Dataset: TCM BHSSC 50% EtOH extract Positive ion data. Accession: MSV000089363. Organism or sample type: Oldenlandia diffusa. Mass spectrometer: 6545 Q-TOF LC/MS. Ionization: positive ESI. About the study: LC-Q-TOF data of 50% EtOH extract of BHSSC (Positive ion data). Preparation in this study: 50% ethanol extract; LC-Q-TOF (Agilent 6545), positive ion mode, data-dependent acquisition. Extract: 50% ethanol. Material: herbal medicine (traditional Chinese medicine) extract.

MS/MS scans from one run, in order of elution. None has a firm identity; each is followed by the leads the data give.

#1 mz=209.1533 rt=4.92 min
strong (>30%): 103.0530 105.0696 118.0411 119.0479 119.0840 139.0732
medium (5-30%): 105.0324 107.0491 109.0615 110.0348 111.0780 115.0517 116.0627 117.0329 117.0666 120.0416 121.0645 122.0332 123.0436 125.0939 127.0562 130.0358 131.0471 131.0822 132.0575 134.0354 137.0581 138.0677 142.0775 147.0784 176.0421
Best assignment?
Ion formula probably C13H21O2+. Much of the strong signal is not assigned to this ion.

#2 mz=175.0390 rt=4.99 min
strong (>30%): 101.0376 [C8H5+ (loss of C2H2O3)] 102.0443 103.0523 118.0404 [C8H6O+•] 128.0601 131.0492 [C9H7O+ (loss of CO2)]
medium (5-30%): 105.0323 [C7H5O+ (loss of C3H2O2)] 105.0695 117.0358 117.0687 121.0651 129.0321 [C9H5O+ (loss of CH2O2)] 141.0655 142.0733
weak (<5%): 115.0628
Annotation?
Ion formula probably C10H7O3+. The call may need more than this one scan.

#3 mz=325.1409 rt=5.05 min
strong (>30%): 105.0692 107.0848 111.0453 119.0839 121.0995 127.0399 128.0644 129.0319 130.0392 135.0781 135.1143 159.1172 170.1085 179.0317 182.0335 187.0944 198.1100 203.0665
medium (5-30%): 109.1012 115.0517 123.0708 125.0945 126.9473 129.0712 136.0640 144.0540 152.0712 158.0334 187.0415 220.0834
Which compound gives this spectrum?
Small ions: 130.0392 C7H4N3+, 109.1012 C8H13+, 107.0848 C8H11+, 105.0692 C8H9+.

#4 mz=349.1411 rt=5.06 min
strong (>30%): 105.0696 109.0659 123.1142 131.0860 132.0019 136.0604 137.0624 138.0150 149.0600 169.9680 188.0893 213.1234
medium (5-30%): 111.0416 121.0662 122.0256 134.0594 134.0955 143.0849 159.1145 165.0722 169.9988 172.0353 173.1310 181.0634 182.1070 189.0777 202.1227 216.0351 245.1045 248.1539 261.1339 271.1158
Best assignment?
Small ions: 173.1310 C13H17+, 143.0849 C11H11+, 134.0955 C9H12N+, 105.0696 C8H9+.

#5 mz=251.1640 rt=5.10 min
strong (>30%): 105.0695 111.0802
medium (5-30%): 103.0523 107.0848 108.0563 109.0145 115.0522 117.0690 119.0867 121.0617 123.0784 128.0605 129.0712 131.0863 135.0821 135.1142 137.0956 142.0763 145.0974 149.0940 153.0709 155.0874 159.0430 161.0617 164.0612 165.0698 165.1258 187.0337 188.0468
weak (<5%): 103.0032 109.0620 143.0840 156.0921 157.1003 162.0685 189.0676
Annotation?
Composition C15H23O3+; not identified further.

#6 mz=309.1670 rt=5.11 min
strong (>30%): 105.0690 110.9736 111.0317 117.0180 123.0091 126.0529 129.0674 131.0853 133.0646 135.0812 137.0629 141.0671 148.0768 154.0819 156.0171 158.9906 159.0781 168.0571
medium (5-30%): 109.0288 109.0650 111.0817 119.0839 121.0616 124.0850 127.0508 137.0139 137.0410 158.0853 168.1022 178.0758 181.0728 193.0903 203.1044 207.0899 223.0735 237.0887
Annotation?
Small ions: 131.0853 C10H11+, 117.0180 C4H5O4+, 105.0690 C8H9+.

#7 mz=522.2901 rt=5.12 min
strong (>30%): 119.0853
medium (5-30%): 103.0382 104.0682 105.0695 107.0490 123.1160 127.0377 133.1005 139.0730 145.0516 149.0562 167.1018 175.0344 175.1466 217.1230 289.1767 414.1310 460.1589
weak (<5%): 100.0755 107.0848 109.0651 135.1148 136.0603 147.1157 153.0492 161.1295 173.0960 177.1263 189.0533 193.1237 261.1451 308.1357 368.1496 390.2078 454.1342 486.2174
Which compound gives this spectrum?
Small ions: 123.1160 C9H15+, 119.0853 C9H11+, 107.0490 C7H7O+, 105.0695 C8H9+, 103.0382 C4H7O3+.

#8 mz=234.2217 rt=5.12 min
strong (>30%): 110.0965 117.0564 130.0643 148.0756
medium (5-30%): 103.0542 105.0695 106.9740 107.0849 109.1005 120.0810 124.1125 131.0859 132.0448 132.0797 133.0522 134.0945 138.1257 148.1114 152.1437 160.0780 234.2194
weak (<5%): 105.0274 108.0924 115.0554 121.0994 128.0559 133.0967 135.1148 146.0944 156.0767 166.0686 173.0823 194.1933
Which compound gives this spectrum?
Small ions: 148.1114 C10H14N+, 109.1005 C8H13+, 107.0849 C8H11+, 105.0695 C8H9+.
